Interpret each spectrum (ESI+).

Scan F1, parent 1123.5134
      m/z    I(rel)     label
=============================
1123.5146       100 precursor
 784.4152        35
 783.4133        94 C38H64NaO15+
 782.3994        27
 781.3959        69
 651.3061        19
 509.1441        27
 365.1017        28
 363.0870        66 C21H15O6+
 279.0374        22
Annotation?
[M+Na]+ of C50H84O26; a weak lead is Capsianoside III, C=CC(C)(CCC=C(C)CCC=C(C)CCC=C(C)COC1OC(CO)C(O)C(O)C1OC1OC(COC2OC(C)C(O)C(O)C2O)C(O)C(O)C1O)OC1OC(CO)C(O)C(O)C1OC1OC(CO)C(O)C(O)C1O or something close to it. Likely class: Prenol lipids. (p = 0.50). Observed at 3.7 min.
Candidates for C50H84O26 [M+Na]+, with the chance of each: C=CC(C)(CCC=C(C)CCC=C(C)CCC=C(C)COC1OC(COC2OC(C)C(O)C(O)C2O)C(O)C(O)C1OC1OC(CO)C(O)C(O)C1O)OC1OC(CO)C(O)C(O)C1OC1OC(CO)C(O)C(O)C1O 14%; Capsianoside III, C=CC(C)(CCC=C(C)CCC=C(C)CCC=C(C)COC1OC(CO)C(O)C(O)C1OC1OC(COC2OC(C)C(O)C(O)C2O)C(O)C(O)C1O)OC1OC(CO)C(O)C(O)C1OC1OC(CO)C(O)C(O)C1O 9%; none of these 77%

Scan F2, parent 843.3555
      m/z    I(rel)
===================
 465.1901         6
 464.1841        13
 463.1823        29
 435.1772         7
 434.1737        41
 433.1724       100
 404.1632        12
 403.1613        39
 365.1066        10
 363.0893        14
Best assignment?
Ion formula probably C46H52N4NaO10+. (p = 0.78). Observed at 3.5 min.

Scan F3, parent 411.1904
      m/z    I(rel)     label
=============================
 265.1531        12
 248.1266         3
 235.1431        17
 218.1165         6
 178.0577        10
 177.0546       100 C10H9O3+ feruloyl acylium
 149.0590         3
 148.0473         4
 147.0445        33 C9H7O2+ coumaroyl acylium
 145.0287        23 C9H5O2+
What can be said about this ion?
Likely COc1cc(C=CC(=O)NCCCCNC(=O)C=Cc2ccc(O)cc2)ccc1O (C23H26N2O5, [M+H]+). Likely class: Cinnamic acids and derivatives. (p = 0.72). Observed at 3.5 min.
Candidates for C23H26N2O5 [M+H]+, with the chance of each: COc1cc(C=CC(=O)NCCCCNC(=O)C=Cc2ccc(O)cc2)ccc1O 72%; Coumaroyl feruloylputrescine, COc1cc(C=CC(=O)N(CCCCN)C(=O)C=Cc2ccc(O)cc2)ccc1O 4%; none of these 24%

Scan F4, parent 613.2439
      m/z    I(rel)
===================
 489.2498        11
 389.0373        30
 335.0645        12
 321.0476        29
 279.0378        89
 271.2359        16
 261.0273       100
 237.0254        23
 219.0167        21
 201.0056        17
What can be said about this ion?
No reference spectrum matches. No formula scored well. Observed at 3.7 min.

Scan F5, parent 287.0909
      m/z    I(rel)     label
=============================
 287.0910        15 precursor
 169.0391         2
 168.0367         9
 167.0343       100 C8H7O4+
 152.0098         2
 148.0464         1
 147.0439        11 C9H7O2+
 119.0501         1
What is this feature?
Likely Sakuranetin, COc1cc(O)c2c(c1)OC(c1ccc(O)cc1)CC2=O (C16H14O5, [M+H]+). (p = 0.73). Observed at 3.3 min.
Candidates for C16H14O5 [M+H]+, with the chance of each: Sakuranetin, COc1cc(O)c2c(c1)OC(c1ccc(O)cc1)CC2=O 73%; none of these 27%

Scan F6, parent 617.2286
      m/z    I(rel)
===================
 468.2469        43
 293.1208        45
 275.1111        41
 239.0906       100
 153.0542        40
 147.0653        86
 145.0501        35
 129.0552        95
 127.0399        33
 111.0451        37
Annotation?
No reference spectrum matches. No formula scored well. Low-mass fragments fit 145.0501 C6H9O4+, 129.0552 C6H9O3+, 127.0399 C6H7O3+. Observed at 3.8 min.

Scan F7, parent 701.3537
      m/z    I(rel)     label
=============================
 701.3549        58 precursor
 555.3149        21 C37H39N4O+
 537.3040        19 C37H37N4+
 525.3056        23
 306.1877        17
 305.1844       100
 234.1115        96 C11H14N4O2+•
 233.1271        16
 177.0541        62
 147.0441        27 C9H7O2+
Which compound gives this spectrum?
[M+H]+ of C39H48N4O8; best candidate, uncertain: COc1cc(C=CC(=O)NCCCNCCCCN(CCCNC(=O)C=Cc2ccc(O)c(OC)c2)C(=O)C=Cc2ccc(O)cc2)ccc1O. Likely class: Cinnamic acids and derivatives. (p = 0.66). Observed at 3.4 min.
Candidates for C39H48N4O8 [M+H]+, with the chance of each: COc1cc(C=CC(=O)NCCCNCCCCN(CCCNC(=O)C=Cc2ccc(O)c(OC)c2)C(=O)C=Cc2ccc(O)cc2)ccc1O 66%; COc1cc(C=CC(=O)NCCCNCCCCN(CCCNC(=O)C=Cc2ccc(O)cc2)C(=O)C=Cc2ccc(O)c(OC)c2)ccc1O (in silico) 3%; none of these 31%

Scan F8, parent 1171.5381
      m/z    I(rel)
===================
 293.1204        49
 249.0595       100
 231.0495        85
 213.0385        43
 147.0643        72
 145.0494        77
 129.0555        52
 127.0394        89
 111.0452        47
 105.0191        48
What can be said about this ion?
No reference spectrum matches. No formula scored well. Low-mass fragments fit 129.0555 C6H9O3+, 127.0394 C6H7O3+. Observed at 3.9 min.

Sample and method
Species: Capsicum annuum
MS platform: maXis
Study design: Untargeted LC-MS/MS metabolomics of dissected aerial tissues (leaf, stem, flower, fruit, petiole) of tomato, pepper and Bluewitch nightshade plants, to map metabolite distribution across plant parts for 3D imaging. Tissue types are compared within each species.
This injection: material: flower; method: maXis QTOF, C18, positive mode
Project: 3D Nightshade MaXis
Tags: Plant, Metabolomics, Untargeted Metabolomics, Nightshade
Accession: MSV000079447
